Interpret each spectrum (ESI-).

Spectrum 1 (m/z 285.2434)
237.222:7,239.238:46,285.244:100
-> Ion formula C17H33O3-; adduct and structure open. Likely class: Fatty Acyls.
Peaks: 237.222 C16H29O- | 239.238 C16H31O- | 285.244 C17H33O3- precursor

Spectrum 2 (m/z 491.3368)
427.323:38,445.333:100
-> Ion formula probably C29H47O6-.
Peaks: 427.323 C28H43O3- | 445.333 C28H45O4-

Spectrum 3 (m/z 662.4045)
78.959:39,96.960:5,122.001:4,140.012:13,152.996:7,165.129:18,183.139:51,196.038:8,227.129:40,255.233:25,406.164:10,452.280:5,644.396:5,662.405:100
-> Likely the lipid PE 28:2;O2 (C33H62NO10P, [M-H]-).
Peaks: 78.959 O3P- | 122.001 C2H5NO3P- | 140.012 C2H7NO4P- | 152.996 C3H6O5P- | 165.129 C11H17O- | 183.139 C11H19O2- | 196.038 C5H11NO5P- | 227.129 C12H19O4- | 255.233 C16H31O2- | 406.164 C17H29NO8P- | 452.280 C21H43NO7P- | 662.405 C33H61NO10P- precursor

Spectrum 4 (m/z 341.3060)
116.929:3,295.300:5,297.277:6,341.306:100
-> Ion formula C21H41O3-; adduct and structure open.

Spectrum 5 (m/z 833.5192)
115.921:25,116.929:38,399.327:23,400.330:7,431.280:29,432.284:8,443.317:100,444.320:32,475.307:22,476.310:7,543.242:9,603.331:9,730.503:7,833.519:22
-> Ion C43H78O13P-, likely [M-H]- of C43H79O13P; structure open. Likely class: Glycerophospholipids. This scan alone may not settle the call.
Peaks: 399.327 C27H43O2- | 431.280 C26H39O5- | 443.317 C28H43O4- | 475.307 C28H43O6- | 603.331 C30H52O10P- | 833.519 C43H78O13P- precursor

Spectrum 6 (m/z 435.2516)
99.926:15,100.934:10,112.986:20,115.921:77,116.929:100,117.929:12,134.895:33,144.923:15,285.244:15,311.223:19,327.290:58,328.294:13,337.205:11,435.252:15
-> Ion formula C21H40O7P-; adduct and structure open. This scan alone may not settle the call. Some main peaks are unassigned, so the spectrum may be mixed.

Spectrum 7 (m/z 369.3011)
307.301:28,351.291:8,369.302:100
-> [M-H]- of C22H42O4; probably Docosanedioate, O=C(O)CCCCCCCCCCCCCCCCCCCCC(=O)O or a near isomer. Likely class: Fatty Acyls.
Peaks: 307.301 C21H39O- | 351.291 C22H39O3- | 369.302 C22H41O4- precursor
Structure candidates for C22H42O4 [M-H]-, most likely first: Docosanedioate, O=C(O)CCCCCCCCCCCCCCCCCCCCC(=O)O 0.75 | not listed 0.25

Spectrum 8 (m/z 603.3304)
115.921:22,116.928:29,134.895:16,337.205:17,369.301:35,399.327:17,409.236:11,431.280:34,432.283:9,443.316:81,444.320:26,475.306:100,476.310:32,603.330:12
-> Ion formula probably C30H52O10P-.
Peaks: 369.301 C22H41O4- | 399.327 C27H43O2- | 409.236 C19H38O7P- | 431.280 C26H39O5- | 443.316 C28H43O4- | 475.306 C28H43O6- | 603.330 C30H52O10P- precursor

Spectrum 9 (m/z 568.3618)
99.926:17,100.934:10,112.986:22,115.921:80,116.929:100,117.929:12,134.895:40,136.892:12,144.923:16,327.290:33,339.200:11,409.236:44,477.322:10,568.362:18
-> Ion formula probably C27H55NO9P-. Some main peaks are unassigned, so the spectrum may be mixed.

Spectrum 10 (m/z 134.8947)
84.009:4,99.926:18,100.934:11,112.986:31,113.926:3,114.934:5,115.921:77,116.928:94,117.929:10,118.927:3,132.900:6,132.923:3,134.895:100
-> Reads as inorganic or metal-containing ion.

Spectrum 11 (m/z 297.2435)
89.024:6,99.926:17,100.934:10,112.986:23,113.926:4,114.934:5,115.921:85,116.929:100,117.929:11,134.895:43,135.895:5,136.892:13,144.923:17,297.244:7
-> Ion formula probably C18H33O3-. Possibly formed in the source. Some main peaks are unassigned, so the spectrum may be mixed.

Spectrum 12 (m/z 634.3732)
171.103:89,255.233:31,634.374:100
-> Ion C31H57NO10P-, likely [M-H]- of C31H58NO10P; structure open. Likely class: Glycerophospholipids.
Peaks: 171.103 C9H15O3- | 255.233 C16H31O2- | 634.374 C31H57NO10P- precursor
Structure candidates for C31H58NO10P [M-H]-, most likely first: CCCCCCCCCCCCCCCC(=O)OCC(COP(=O)(O)OCCNC=O)OC(=O)CCCCCCCC=O (in silico) 0.10 | not listed 0.90

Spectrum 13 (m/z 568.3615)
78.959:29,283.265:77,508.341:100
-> [M+HCOO]- of LPC 18:0, C26H54NO7P.
Peaks: 78.959 O3P- | 283.265 C18H35O2- | 508.341 C25H51NO7P-

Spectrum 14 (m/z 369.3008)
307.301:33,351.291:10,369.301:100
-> [M-H]- of C22H42O4; probably Docosanedioate, O=C(O)CCCCCCCCCCCCCCCCCCCCC(=O)O or a near isomer. Likely class: Fatty Acyls.
Peaks: 307.301 C21H39O- | 351.291 C22H39O3- | 369.301 C22H41O4- precursor
Structure candidates for C22H42O4 [M-H]-, most likely first: Docosanedioate, O=C(O)CCCCCCCCCCCCCCCCCCCCC(=O)O 0.75 | not listed 0.25

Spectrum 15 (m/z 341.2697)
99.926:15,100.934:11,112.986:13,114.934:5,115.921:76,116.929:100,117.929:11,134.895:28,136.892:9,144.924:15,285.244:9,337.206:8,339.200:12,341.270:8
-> Ion formula C20H37O4-; adduct and structure open. This scan alone may not settle the call. Some main peaks are unassigned, so the spectrum may be mixed.

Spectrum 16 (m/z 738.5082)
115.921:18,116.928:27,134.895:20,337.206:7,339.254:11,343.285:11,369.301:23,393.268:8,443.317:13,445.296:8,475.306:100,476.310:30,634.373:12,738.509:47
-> Ion formula C41H73NO8P-; adduct and structure open. This scan alone may not settle the call.

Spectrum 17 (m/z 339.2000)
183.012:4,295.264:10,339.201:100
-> Ion C19H31O3S-, likely [M-H]- of C19H32O3S; structure open.

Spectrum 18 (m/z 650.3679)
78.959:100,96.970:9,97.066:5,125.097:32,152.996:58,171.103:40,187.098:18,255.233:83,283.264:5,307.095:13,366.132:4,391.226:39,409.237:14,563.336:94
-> Likely the lipid PS 25:1;O (C31H58NO11P, [M-H]-).
Peaks: 78.959 O3P- | 96.970 H2O4P- | 97.066 C6H9O- | 125.097 C8H13O- | 152.996 C3H6O5P- | 171.103 C9H15O3- | 187.098 C9H15O4- | 255.233 C16H31O2- | 283.264 C18H35O2- | 307.095 C12H20O7P- | 391.226 C19H36O6P- | 409.237 C19H38O7P- | 563.336 C28H52O9P-

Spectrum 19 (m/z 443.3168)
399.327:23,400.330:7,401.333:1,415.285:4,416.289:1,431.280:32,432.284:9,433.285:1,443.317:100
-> Ion C28H43O4-, likely [M-H]- of C28H44O4; structure open.

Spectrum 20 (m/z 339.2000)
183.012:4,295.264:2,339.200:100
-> Ion C19H31O3S-, likely [M-H]- of C19H32O3S; structure open. This scan alone may not settle the call.
Peaks: 183.012 C8H7O3S- | 339.200 C19H31O3S- precursor

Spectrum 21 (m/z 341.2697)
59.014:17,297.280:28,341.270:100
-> Ion C20H37O4-, likely [M-H]- of C20H38O4; structure open.
Peaks: 59.014 C2H3O2- | 297.280 C19H37O2- | 341.270 C20H37O4- precursor
Structure candidates for C20H38O4 [M-H]-, most likely first: MEDICA 16, CC(C)(CCCCCCCCCCC(C)(C)CC(=O)O)CC(=O)O 0.14 | not listed 0.86

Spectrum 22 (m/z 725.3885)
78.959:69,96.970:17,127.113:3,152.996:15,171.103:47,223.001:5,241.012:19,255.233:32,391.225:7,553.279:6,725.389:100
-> Tentatively the lipid PI 25:1;O (C34H63O14P, [M-H]-).
Peaks: 78.959 O3P- | 96.970 H2O4P- | 152.996 C3H6O5P- | 171.103 C9H15O3- | 223.001 C6H8O7P- | 241.012 C6H10O8P- | 255.233 C16H31O2- | 391.225 C19H36O6P- | 553.279 C25H46O11P- | 725.389 C34H62O14P- precursor

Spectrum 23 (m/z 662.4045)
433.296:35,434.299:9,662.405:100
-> Likely the lipid PE 28:2;O2 (C33H62NO10P, [M-H]-). This scan alone may not settle the call.
Peaks: 433.296 C26H41O5- | 662.405 C33H61NO10P- precursor

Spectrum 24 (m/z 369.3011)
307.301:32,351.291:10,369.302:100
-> [M-H]- of C22H42O4; probably Docosanedioate, O=C(O)CCCCCCCCCCCCCCCCCCCCC(=O)O or a near isomer. Likely class: Fatty Acyls.
Peaks: 307.301 C21H39O- | 351.291 C22H39O3- | 369.302 C22H41O4- precursor
Structure candidates for C22H42O4 [M-H]-, most likely first: Docosanedioate, O=C(O)CCCCCCCCCCCCCCCCCCCCC(=O)O 0.75 | not listed 0.25

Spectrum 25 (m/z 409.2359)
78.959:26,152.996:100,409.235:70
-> Likely the lipid LPA 16:0 (C19H39O7P, [M-H]-).
Peaks: 78.959 O3P- | 152.996 C3H6O5P- | 409.235 C19H38O7P- precursor

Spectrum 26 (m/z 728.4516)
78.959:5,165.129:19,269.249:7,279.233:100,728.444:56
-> Ranked ion formulas (unconfirmed): C38H67NO10P- 0.74. Top candidate: [M-H]- of C38H68NO10P. Under C38H67NO10P-: assigned ions: 279.233 C18H31O2-, 269.249 C17H33O2-, 165.129 C11H17O-, 78.959 O3P-. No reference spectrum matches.

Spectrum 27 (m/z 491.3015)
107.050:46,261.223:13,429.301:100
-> Ion formula probably C28H43O7-. Likely class: Steroids and steroid derivatives.
Peaks: 107.050 C7H7O- | 261.223 C18H29O- | 429.301 C27H41O4-

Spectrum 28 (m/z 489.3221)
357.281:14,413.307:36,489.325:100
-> Ion formula C29H45O6-; adduct and structure open.
Peaks: 357.281 C24H37O2- | 413.307 C27H41O3- | 489.325 C29H45O6- precursor

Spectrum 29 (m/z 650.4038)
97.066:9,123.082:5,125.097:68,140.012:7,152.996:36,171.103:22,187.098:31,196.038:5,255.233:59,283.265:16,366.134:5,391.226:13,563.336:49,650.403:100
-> Tentatively the lipid PE 27:1;O2 (C32H62NO10P, [M-H]-).
Peaks: 97.066 C6H9O- | 123.082 C8H11O- | 125.097 C8H13O- | 140.012 C2H7NO4P- | 152.996 C3H6O5P- | 171.103 C9H15O3- | 187.098 C9H15O4- | 196.038 C5H11NO5P- | 255.233 C16H31O2- | 283.265 C18H35O2- | 366.134 C14H25NO8P- | 391.226 C19H36O6P- | 563.336 C28H52O9P- | 650.403 C32H61NO10P- precursor
